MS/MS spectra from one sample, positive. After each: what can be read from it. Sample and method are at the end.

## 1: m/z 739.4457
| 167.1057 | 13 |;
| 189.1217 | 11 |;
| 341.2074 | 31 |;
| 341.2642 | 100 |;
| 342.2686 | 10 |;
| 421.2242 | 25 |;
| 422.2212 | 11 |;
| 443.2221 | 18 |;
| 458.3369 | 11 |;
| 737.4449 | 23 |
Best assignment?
Formula: undetermined. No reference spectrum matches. Retention time: 356 s.

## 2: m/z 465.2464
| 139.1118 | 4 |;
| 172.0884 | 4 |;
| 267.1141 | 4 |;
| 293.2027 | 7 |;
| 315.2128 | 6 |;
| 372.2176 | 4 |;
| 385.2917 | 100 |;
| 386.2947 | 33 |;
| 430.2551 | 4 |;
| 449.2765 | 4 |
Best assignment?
Tentatively CCCCCCCCCCCCOCCOCCOCCOCCOS(=O)(=O)O or a related isomer (C20H42O8S, [M+Na]+). A better scan would help confirm this. Retention time: 363 s.
Possible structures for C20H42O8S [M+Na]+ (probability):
- CCCCCCCCCCCCOCCOCCOCCOCCOS(=O)(=O)O, p=58%
- none of these, p=42%
Peaks:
- 139.1118: C9H15O+
- 385.2917: C20H42NaO5+ (loss of SO3)

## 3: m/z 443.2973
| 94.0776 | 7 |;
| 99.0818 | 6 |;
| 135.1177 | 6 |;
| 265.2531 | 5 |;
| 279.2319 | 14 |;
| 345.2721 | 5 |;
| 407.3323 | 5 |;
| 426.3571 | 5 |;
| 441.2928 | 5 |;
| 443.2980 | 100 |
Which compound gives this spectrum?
Low-mass fragments fit 135.1177 C10H15+. Formula: undetermined. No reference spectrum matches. Retention time: 384 s.

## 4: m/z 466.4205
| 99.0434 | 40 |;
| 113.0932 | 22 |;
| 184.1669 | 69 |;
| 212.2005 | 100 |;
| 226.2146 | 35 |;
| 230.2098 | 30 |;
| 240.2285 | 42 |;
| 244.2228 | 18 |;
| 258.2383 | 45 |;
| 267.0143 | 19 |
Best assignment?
Best ion formula, uncertain: C29H56NO3+. A better scan would help confirm this. Much of the strong signal is not assigned to this ion. Retention time: 540 s.

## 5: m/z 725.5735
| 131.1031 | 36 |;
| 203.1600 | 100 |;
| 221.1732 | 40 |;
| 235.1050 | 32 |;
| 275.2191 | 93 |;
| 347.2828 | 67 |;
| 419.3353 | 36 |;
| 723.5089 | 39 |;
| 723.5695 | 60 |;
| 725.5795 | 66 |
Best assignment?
Formula: undetermined. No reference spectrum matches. Retention time: 496 s.

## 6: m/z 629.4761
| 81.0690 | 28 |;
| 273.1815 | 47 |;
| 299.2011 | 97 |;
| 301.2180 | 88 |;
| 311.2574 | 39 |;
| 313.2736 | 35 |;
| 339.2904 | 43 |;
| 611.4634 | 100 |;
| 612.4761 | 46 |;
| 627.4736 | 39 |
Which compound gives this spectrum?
Best ion formula, uncertain: C39H65O6+. Retention time: 536 s.
Peaks:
- 81.0690: C6H9+
- 299.2011: C20H27O2+
- 301.2180: C20H29O2+
- 311.2574: C19H35O3+
- 313.2736: C19H37O3+
- 339.2904: C21H39O3+
- 611.4634: C39H63O5+ (loss of H2O)

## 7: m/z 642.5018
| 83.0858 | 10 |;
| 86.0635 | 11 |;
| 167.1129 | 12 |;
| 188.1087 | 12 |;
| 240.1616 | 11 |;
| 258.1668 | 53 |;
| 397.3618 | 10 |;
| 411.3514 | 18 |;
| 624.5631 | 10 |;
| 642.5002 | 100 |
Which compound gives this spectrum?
Low-mass fragments fit 83.0858 C6H11+. Formula: undetermined. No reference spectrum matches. Retention time: 529 s.

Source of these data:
Organism: Homo sapiens
MS platform: maXis
Preparation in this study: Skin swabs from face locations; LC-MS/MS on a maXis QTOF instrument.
Time: day 1, 4 hours after first use
Treatment: Colgate facial cleanser
Material: facial skin swab
Study: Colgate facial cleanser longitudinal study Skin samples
